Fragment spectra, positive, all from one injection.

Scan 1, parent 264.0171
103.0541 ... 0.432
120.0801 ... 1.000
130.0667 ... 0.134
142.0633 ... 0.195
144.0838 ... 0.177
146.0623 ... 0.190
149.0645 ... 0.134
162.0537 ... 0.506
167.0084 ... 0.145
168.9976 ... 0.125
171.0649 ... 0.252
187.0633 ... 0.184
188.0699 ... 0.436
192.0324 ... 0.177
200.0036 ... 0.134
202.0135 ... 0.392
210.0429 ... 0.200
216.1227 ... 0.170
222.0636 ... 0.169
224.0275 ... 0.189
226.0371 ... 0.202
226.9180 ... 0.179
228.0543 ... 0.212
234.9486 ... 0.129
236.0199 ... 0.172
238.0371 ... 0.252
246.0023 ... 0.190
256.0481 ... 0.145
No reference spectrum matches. No formula scored well. Fragments with one fitting formula: 103.0541 C8H7+. Elutes at 1.7 min.

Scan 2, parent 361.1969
84.0782 ... 0.079
86.0961 ... 0.077 = C5H12N+
98.0958 ... 0.064 = C6H12N+
126.0526 ... 0.066
128.0671 ... 0.081
128.1091 ... 0.077
129.1014 ... 0.068 = C6H13N2O+
132.0994 ... 0.069
138.0899 ... 0.070 = C8H12NO+
140.0686 ... 0.100
144.0602 ... 0.077
150.0921 ... 0.068 = C9H12NO+
164.1064 ... 0.133 = C10H14NO+ (C6H15NO6 lost)
166.1207 ... 0.068
169.0621 ... 0.067
182.1149 ... 0.143
184.0915 ... 0.069
186.1096 ... 0.199
200.1279 ... 1.000 = C10H18NO3+ (C6H11NO4 lost)
201.1298 ... 0.107
203.1048 ... 0.094 = C13H15O2+ (C3H14N2O5 lost)
216.1401 ... 0.080
218.1349 ... 0.179
243.1333 ... 0.066 = C11H19N2O4+ (C5H10O3 lost)
263.1748 ... 0.120 = C15H23N2O2+ (CH6O5 lost)
307.1646 ... 0.242 = C16H23N2O4+ (3 H2O lost)
309.1775 ... 0.090
343.1942 ... 0.071
Ion formula C16H29N2O7+; adduct and structure open. This scan alone may not settle the call. Confidence 0.90. Elutes at 1.2 min.

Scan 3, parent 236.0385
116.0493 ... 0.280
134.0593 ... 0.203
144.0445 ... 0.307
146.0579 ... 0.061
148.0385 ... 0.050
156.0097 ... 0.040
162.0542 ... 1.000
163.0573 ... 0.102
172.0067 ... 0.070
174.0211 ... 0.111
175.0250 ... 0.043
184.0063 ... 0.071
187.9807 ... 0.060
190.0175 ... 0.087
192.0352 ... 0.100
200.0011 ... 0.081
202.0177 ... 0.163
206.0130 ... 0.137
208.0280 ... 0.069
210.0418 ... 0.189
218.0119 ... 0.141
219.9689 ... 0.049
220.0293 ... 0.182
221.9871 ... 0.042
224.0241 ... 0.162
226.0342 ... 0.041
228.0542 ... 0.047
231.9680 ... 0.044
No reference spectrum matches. Tentative formulas, best first: C11H10NO3S+ (47% of fragment height). Fragments with one fitting formula: 116.0493 C8H6N+. Elutes at 1.6 min.

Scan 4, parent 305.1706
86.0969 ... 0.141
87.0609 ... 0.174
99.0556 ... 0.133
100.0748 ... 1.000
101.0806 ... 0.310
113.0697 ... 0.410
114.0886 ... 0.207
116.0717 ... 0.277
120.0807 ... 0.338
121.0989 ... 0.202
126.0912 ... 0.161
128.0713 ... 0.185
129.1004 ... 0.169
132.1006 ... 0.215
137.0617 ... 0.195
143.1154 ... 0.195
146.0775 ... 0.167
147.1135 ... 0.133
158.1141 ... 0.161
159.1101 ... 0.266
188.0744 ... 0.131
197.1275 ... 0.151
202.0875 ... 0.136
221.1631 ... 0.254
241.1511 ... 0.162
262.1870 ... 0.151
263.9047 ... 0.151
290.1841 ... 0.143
Ion formula C13H25N2O6+; adduct and structure open. This scan alone may not settle the call. Elutes at 1.0 min.

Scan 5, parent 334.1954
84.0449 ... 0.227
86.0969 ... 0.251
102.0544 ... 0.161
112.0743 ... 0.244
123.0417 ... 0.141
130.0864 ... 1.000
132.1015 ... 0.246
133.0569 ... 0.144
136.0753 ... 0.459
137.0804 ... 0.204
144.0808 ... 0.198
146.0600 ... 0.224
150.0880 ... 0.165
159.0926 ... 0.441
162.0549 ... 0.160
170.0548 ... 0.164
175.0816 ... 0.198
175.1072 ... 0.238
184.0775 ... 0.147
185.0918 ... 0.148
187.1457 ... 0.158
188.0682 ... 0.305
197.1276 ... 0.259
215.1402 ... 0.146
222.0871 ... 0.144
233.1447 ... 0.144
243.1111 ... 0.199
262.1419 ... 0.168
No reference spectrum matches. Tentative formulas, best first: C14H28N3O6+ (96% of fragment height). Fragments with one fitting formula: 144.0808 C10H10N+, 102.0544 C4H8NO2+, 86.0969 C5H12N+, 84.0449 C4H6NO+. Elutes at 1.1 min.

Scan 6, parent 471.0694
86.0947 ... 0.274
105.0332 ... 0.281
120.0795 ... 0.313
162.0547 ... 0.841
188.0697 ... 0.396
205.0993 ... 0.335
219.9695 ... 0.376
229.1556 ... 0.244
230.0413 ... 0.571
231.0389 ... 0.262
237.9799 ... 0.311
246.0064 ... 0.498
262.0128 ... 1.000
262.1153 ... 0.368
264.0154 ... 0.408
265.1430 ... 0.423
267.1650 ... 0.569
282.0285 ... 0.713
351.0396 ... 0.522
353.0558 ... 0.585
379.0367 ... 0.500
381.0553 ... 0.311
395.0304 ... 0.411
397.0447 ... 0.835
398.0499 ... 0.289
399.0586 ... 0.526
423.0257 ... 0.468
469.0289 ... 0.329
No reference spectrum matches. Tentative formulas, best first: C18H19N2O11S+ (86% of fragment height). Elutes at 1.7 min.

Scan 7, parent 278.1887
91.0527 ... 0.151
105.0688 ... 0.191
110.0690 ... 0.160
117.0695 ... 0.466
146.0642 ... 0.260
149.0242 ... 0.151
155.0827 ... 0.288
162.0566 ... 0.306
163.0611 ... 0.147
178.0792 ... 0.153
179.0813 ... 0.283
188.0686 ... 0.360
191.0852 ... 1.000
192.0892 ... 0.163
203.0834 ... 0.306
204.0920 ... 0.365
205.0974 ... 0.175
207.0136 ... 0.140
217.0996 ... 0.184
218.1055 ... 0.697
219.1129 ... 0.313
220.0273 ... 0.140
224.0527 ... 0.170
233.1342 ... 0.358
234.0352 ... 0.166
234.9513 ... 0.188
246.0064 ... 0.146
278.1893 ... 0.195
Ion formula C20H24N+; adduct and structure open. Much of the strong signal is not assigned to this ion. Elutes at 1.7 min.

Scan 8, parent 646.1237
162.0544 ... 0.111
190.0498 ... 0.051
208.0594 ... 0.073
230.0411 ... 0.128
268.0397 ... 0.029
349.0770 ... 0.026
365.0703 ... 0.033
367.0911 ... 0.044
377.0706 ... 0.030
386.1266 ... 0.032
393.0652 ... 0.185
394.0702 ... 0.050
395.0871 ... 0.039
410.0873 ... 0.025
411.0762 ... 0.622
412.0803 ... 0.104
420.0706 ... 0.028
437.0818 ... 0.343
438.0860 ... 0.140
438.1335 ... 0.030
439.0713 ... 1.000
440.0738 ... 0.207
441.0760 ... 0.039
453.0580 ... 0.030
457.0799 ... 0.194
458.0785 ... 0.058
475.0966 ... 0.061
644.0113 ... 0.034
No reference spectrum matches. Tentative formulas, best first: C32H24NO14+ (97% of fragment height). Elutes at 1.7 min.

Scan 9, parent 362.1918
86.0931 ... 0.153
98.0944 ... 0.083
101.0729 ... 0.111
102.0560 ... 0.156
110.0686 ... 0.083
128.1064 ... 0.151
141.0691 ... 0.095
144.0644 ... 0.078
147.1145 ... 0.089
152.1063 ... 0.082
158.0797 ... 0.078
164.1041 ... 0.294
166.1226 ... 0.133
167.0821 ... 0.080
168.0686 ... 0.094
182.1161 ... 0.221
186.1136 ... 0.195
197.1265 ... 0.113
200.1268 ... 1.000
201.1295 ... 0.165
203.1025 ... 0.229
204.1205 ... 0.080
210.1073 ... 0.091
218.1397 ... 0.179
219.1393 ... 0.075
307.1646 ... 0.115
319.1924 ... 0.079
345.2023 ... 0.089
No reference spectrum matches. Tentative formulas, best first: C15H28N3O7+ (71% of fragment height). Fragments with one fitting formula: 102.0560 C4H8NO2+. Elutes at 1.2 min.

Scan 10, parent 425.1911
91.0547 ... 0.142 = C7H7+
120.0293 ... 0.135 = C3H6NO4+
120.0811 ... 0.121 = C8H10N+
127.0374 ... 0.141
136.0754 ... 0.537 = C8H10NO+
137.0779 ... 0.108
166.0856 ... 0.137 = C9H12NO2+
178.0873 ... 0.164 = C10H12NO2+
180.0701 ... 0.146
184.0736 ... 0.122
187.1280 ... 0.136
196.0951 ... 0.359 = C10H14NO3+
214.1052 ... 0.608
215.1091 ... 0.113
219.0433 ... 0.121
232.1158 ... 0.241 = C10H18NO5+ (C10H11NO3 lost)
240.1280 ... 0.112
244.0964 ... 0.158 = C14H14NO3+ (C6H15NO5 lost)
249.1564 ... 0.133
250.1636 ... 0.124 = C11H24NO5+ (C9H5NO3 lost)
263.1381 ... 0.188 = C14H19N2O3+ (C6H10O5 lost)
264.1429 ... 0.119 = C11H22NO6+ (C9H7NO2 lost)
292.1185 ... 0.139 = C15H18NO5+ (C5H11NO3 lost)
331.2114 ... 0.124
389.1686 ... 1.000 = C20H25N2O6+ (2 H2O lost)
390.1699 ... 0.393
391.1706 ... 0.112
406.1524 ... 0.115
Likely formula C20H28N2O8 ([M+H]+, ion C20H29N2O8+). Likely class: Carboxylic acids and derivatives. This scan alone may not settle the call. Confidence 0.91. Elutes at 1.2 min.
Candidates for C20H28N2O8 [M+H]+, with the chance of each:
  O=C(O)C(Cc1ccccc1)NC(=O)C1CCCN1CC(=O)C(O)C(O)C(O)CO (in silico): 0.16
  O=C(O)C(Cc1ccccc1)NC(=O)C1CCCN1CC1(O)OC(CO)C(O)C1O (in silico): 0.06
  none of these: 0.78

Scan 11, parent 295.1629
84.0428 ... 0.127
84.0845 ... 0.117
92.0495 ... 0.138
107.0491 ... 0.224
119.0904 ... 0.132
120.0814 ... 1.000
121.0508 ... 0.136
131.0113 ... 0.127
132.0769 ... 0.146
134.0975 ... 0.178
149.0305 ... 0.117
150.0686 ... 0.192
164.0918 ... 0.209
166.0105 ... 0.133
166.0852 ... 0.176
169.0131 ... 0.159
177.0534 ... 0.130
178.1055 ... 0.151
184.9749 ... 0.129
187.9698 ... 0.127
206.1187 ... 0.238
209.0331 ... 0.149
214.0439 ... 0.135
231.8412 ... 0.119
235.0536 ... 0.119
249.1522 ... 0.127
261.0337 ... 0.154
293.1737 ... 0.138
Tentative composition C15H23N2O4+. This scan alone may not settle the call. Elutes at 1.1 min.

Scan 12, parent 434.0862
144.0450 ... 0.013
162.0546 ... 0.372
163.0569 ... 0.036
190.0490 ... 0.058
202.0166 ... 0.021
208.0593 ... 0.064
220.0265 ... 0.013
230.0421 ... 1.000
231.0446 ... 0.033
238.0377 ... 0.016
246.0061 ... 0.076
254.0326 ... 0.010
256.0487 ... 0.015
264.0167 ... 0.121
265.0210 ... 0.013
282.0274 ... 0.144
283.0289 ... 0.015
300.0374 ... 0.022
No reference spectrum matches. Tentative formulas, best first: C15H20N3O10S+ (100% of fragment height). Elutes at 1.6 min.

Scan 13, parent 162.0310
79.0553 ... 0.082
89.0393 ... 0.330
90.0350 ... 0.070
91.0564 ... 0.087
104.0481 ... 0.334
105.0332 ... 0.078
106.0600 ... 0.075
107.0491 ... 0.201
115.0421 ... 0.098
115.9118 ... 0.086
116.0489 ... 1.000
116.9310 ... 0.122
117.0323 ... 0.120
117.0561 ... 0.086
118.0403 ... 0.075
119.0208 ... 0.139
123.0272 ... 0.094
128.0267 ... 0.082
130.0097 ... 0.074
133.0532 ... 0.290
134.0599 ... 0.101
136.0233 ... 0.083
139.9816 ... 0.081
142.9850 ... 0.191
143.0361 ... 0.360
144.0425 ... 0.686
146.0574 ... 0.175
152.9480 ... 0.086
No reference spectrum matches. No formula scored well. Fragments with one fitting formula: 90.0350 C6H4N+, 89.0393 C7H5+, 79.0553 C6H7+. Elutes at 1.5 min.

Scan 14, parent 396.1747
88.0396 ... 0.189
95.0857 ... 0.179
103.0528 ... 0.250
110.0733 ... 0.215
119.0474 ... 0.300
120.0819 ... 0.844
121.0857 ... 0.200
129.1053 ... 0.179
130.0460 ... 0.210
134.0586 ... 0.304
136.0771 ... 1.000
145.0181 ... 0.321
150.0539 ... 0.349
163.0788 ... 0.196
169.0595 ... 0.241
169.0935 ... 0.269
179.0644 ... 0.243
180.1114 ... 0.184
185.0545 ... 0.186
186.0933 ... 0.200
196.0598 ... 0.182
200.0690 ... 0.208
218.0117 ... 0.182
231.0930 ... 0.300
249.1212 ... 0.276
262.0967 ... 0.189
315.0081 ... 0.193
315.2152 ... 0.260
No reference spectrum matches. No formula scored well. Fragments with one fitting formula: 120.0819 C8H10N+, 95.0857 C7H11+, 88.0396 C3H6NO2+. Elutes at 1.3 min.

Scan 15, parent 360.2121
86.0971 ... 0.242 = C5H12N+
102.0557 ... 0.282 = C4H8NO2+
110.0733 ... 0.214
130.0525 ... 0.449
132.1009 ... 0.313 = C6H14NO2+
140.0714 ... 0.201 = C7H10NO2+
141.0702 ... 0.176 = C11H9+
150.0863 ... 0.229 = C4H12N3O3+
153.0666 ... 0.187 = C7H9N2O2+
159.0590 ... 0.174
164.1069 ... 0.174 = C10H14NO+ (C6H16N2O5 lost)
165.0591 ... 0.187
168.0622 ... 0.172 = C3H10N3O5+ (C13H20O lost)
181.0962 ... 0.286 = C9H13N2O2+ (C7H17NO4 lost)
182.1165 ... 0.183 = C10H16NO2+ (C6H14N2O4 lost)
186.1125 ... 0.288 = C9H16NO3+ (C7H14N2O3 lost)
200.1247 ... 1.000
203.1032 ... 0.231 = C8H15N2O4+ (C8H15NO2 lost)
213.0581 ... 0.172
218.1377 ... 0.189 = C10H20NO4+ (C6H10N2O2 lost)
227.1052 ... 0.291
231.1017 ... 0.185 = C14H15O3+ (C2H15N3O3 lost)
253.0959 ... 0.196
257.0755 ... 0.207
268.0196 ... 0.174
297.2056 ... 0.200
307.1609 ... 0.355
309.1835 ... 0.170
Tentative composition C16H30N3O6+. This spectrum alone may not be enough to confirm it. Confidence 0.70. Elutes at 1.1 min.
Candidates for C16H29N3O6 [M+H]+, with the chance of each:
  Val-Glu-Leu, CC(C)CC(NC(=O)C(CCC(=O)O)NC(=O)C(N)C(C)C)C(=O)O: 0.08
  Val-Glu-Ile, CCC(C)C(NC(=O)C(CCC(=O)O)NC(=O)C(N)C(C)C)C(=O)O: 0.03
  Glu-Val-Leu, CC(C)CC(NC(=O)C(NC(=O)C(N)CCC(=O)O)C(C)C)C(=O)O: 0.03
  none of these: 0.86

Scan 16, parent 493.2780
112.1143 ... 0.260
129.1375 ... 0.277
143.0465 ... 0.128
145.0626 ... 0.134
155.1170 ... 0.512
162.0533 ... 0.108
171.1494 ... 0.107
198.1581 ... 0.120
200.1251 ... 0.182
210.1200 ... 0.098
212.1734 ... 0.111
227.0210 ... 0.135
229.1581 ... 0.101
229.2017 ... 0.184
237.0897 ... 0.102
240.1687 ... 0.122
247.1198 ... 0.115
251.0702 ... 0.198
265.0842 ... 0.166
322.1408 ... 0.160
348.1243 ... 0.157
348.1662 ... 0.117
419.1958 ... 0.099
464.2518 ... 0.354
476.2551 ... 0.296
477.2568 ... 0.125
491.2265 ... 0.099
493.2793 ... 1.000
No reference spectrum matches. Tentative formulas, best first: C26H38N4NaO4+ (89% of fragment height). Fragments with one fitting formula: 129.1375 C7H17N2+. Elutes at 1.4 min.

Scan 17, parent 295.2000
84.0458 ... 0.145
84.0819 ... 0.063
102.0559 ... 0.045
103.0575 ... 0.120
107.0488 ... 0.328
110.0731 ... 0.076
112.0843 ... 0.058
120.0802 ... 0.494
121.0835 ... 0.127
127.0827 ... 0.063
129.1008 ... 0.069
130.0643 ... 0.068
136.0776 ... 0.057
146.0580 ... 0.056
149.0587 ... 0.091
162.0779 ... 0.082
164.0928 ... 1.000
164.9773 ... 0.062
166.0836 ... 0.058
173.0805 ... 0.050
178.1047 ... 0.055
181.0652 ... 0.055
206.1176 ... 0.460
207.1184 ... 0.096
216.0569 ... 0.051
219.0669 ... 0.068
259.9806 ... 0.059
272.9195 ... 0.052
Tentative composition C16H27N2O3+. This scan alone may not settle the call. Elutes at 1.0 min.

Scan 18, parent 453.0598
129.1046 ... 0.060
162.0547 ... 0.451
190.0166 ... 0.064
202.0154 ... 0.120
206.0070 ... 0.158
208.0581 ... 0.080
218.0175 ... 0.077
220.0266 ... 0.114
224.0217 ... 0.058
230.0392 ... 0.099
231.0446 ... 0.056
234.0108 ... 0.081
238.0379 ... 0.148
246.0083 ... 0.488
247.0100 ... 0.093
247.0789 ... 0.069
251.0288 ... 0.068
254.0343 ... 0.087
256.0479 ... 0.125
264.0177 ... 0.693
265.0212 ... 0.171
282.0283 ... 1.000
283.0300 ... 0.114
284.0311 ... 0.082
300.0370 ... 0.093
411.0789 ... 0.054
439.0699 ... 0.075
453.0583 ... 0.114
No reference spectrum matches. Tentative formulas, best first: C18H17N2O10S+ (97% of fragment height). Elutes at 1.6 min.

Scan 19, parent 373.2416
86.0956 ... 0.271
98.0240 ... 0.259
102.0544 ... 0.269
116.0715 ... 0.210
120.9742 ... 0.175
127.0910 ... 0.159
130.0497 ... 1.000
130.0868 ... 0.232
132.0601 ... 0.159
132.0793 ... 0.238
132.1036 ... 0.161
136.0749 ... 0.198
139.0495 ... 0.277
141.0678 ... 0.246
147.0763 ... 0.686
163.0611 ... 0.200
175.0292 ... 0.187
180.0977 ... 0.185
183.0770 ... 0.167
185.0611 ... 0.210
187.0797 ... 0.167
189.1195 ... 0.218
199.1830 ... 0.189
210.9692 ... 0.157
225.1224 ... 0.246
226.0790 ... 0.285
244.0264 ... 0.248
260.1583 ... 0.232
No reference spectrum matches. No formula scored well. Fragments with one fitting formula: 130.0868 C6H12NO2+, 130.0497 C5H8NO3+, 116.0715 C5H10NO2+, 102.0544 C4H8NO2+, 98.0240 C4H4NO2+, 86.0956 C5H12N+. Elutes at 1.0 min.

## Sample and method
Organism or sample type: Mus musculus
Acquired on: maXis
Treatment: 2FL in drinking water
Method: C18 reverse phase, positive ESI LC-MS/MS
Time: day of treatment: d4
Material: feces
Treatment stage: Treatment
Tags: Metabolomics
